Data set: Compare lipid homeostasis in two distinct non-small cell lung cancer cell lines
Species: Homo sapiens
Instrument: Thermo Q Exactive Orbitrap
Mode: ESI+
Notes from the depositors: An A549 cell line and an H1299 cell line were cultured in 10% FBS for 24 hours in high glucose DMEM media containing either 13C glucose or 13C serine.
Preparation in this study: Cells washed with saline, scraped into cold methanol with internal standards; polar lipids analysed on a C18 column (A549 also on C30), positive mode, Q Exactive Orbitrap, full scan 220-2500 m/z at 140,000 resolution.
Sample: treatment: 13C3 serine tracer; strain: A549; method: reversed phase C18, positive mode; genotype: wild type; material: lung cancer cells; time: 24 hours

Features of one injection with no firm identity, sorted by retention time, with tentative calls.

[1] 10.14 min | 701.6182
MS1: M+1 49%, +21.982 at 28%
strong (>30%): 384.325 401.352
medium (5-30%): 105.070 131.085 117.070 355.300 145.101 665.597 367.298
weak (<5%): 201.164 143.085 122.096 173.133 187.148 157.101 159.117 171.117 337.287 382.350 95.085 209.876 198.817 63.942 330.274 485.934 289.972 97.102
Tentative composition C44H81N2O4+. Likely class: Fatty Acyls. Estimated probability 0.67.
Fragment ions: 665.597 C44H77N2O2+ loss of 2 H2O; 401.352 C26H45N2O+; 384.325 C26H42NO+; 367.298 C26H39O+; 355.300 C25H39O+; 145.101 C11H13+; 131.085 C10H11+; 117.070 C9H9+; 105.070 C8H9+
Candidates for C44H80N2O4 [M+H]+, with the chance of each: 33% CCCCCCC(O)CCCCCCCCCCC(=O)NCc1cccc(CNC(=O)CCCCCCCCCCC(O)CCCCCC)c1; 67% other

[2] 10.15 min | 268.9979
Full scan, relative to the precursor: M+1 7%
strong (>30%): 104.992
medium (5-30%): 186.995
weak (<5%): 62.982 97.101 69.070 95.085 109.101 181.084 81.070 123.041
Reads as salt cluster ion (C6H9O6Na4+). Estimated probability 0.97.

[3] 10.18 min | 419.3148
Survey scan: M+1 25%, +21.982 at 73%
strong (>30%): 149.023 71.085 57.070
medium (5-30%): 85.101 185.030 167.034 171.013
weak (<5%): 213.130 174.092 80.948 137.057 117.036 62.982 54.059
Ion C26H43O4+, likely [M+H]+ of C26H42O4; structure open. Estimated probability 0.97.
Fragment ions: 167.034 C8H7O4+; 149.023 C8H5O3+; 85.101 C6H13+; 71.085 C5H11+; 57.070 C4H9+
Candidates for C26H42O4 [M+H]+, with the chance of each: 30% Diisononyl phthalate, CC(C)CCCCCCOC(=O)c1ccccc1C(=O)OCCCCCCC(C)C; 5% Bis(3,5,5-trimethylhexyl) phthalate, CC(CCOC(=O)c1ccccc1C(=O)OCCC(C)CC(C)(C)C)CC(C)(C)C; 3% bis(2,4-dimethylheptyl) benzene-1,2-dicarboxylate, CCCC(C)CC(C)COC(=O)c1ccccc1C(=O)OCC(C)CC(C)CCC; 62% other

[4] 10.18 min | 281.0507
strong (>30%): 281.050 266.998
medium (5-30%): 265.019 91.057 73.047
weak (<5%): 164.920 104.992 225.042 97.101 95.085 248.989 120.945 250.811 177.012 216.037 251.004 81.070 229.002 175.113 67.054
Likely siloxane background ion. Estimated probability 0.95.

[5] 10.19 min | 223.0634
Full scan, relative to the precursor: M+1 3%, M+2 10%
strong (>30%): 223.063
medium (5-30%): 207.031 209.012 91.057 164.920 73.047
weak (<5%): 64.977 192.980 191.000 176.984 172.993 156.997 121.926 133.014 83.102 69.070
Likely siloxane background ion. Estimated probability 0.95.

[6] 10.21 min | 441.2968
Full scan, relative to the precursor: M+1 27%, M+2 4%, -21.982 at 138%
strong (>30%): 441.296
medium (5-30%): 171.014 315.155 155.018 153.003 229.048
Tentative composition C26H42NaO4+.

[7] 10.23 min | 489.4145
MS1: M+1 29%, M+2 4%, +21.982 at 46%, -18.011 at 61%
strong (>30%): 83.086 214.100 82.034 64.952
Tentative composition C28H57O6+.

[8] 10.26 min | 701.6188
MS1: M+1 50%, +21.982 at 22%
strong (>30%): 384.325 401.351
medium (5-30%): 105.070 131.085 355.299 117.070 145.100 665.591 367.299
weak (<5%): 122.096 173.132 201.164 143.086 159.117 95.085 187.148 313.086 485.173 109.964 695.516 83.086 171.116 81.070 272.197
Tentative composition C44H81N2O4+. Likely class: Fatty Acyls. Estimated probability 0.67.
Fragment ions: 401.351 C26H45N2O+; 384.325 C26H42NO+; 367.299 C26H39O+; 355.299 C25H39O+; 173.132 C13H17+; 145.100 C11H13+; 131.085 C10H11+; 122.096 C8H12N+; 117.070 C9H9+; 105.070 C8H9+
Candidates for C44H80N2O4 [M+H]+, with the chance of each: 33% CCCCCCC(O)CCCCCCCCCCC(=O)NCc1cccc(CNC(=O)CCCCCCCCCCC(O)CCCCCC)c1; 67% other

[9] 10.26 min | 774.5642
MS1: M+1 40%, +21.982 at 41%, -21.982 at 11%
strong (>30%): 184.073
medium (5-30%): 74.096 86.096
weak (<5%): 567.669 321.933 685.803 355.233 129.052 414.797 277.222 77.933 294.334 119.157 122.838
Ion C42H81NO9P+, likely [M+H]+ of C42H80NO9P; structure open. Likely class: Glycerophospholipids. Estimated probability 0.76.
Fragment ions: 184.073 C5H15NO4P+; 86.096 C5H12N+; 74.096 C4H12N+

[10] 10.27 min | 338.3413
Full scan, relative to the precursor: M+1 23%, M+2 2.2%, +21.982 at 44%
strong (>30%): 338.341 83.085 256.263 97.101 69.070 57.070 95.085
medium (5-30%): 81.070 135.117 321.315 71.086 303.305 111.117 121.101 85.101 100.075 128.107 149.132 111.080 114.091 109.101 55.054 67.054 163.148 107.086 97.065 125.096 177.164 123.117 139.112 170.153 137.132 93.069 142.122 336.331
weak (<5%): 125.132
Ion C22H44NO+, likely [M+H]+ of C22H43NO; structure open. Estimated probability 0.76.
Fragment ions: 338.341 C22H44NO+ precursor; 321.315 C22H41O+ loss of NH3; 303.305 C22H39+ loss of H2O + NH3; 256.263 C16H34NO+ loss of C6H10; 177.164 C13H21+ loss of C9H23NO; 170.153 C10H20NO+ loss of C12H24; 163.148 C12H19+ loss of C10H25NO; 149.132 C11H17+ loss of C11H27NO; 142.122 C8H16NO+ loss of C14H28; 139.112 C9H15O+ loss of C13H29N; 137.132 C10H17+; 135.117 C10H15+; 128.107 C7H14NO+; 125.132 C9H17+; 125.096 C8H13O+; 123.117 C9H15+; 121.101 C9H13+; 114.091 C6H12NO+; 111.117 C8H15+; 111.080 C7H11O+; 109.101 C8H13+; 107.086 C8H11+; 100.075 C5H10NO+; 97.101 C7H13+; 97.065 C6H9O+; 95.085 C7H11+; 93.069 C7H9+; 85.101 C6H13+; 83.085 C6H11+; 81.070 C6H9+; 71.086 C5H11+; 69.070 C5H9+; 67.054 C5H7+; 57.070 C4H9+; 55.054 C4H7+

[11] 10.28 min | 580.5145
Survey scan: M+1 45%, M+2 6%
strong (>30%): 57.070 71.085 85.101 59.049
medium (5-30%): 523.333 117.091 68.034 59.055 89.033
Ion C32H70NO7+, likely [M+NH4]+ of C32H66O7; structure open. Likely class: Organooxygen compounds. Estimated probability 0.90.
Fragment ions: 117.091 C6H13O2+; 85.101 C6H13+; 71.085 C5H11+; 59.049 C3H7O+; 57.070 C4H9+
Candidates for C32H66O7 [M+NH4]+, with the chance of each: 20% CCCCCCCCCCCCCCOCC(C)OCC(C)OCC(C)OCC(C)OCC(C)OCC(C)O (in silico); 80% other

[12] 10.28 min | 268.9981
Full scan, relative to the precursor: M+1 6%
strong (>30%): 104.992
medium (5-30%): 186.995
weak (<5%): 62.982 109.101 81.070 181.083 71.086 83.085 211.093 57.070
Reads as salt cluster ion (C6H9O6Na4+). Estimated probability 0.97.

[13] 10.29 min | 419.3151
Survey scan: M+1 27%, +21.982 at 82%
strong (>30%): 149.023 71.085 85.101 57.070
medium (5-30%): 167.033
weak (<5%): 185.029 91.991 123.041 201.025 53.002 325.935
Ion C26H43O4+, likely [M+H]+ of C26H42O4; structure open. Likely class: Benzene and substituted derivatives. Estimated probability 0.98.
Fragment ions: 167.033 C8H7O4+; 149.023 C8H5O3+; 85.101 C6H13+; 71.085 C5H11+; 57.070 C4H9+
Candidates for C26H42O4 [M+H]+, with the chance of each: 30% Diisononyl phthalate, CC(C)CCCCCCOC(=O)c1ccccc1C(=O)OCCCCCCC(C)C; 5% Bis(3,5,5-trimethylhexyl) phthalate, CC(CCOC(=O)c1ccccc1C(=O)OCCC(C)CC(C)(C)C)CC(C)(C)C; 3% bis(2,4-dimethylheptyl) benzene-1,2-dicarboxylate, CCCC(C)CC(C)COC(=O)c1ccccc1C(=O)OCC(C)CC(C)CCC; 62% other

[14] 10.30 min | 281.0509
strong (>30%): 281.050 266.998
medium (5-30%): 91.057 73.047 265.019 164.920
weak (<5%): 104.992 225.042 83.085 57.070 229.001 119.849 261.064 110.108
Likely siloxane background ion. Estimated probability 0.95.

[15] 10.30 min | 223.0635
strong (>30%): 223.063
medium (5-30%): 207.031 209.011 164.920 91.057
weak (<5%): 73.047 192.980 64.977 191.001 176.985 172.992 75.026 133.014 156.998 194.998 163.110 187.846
Likely siloxane background ion. Estimated probability 0.95.
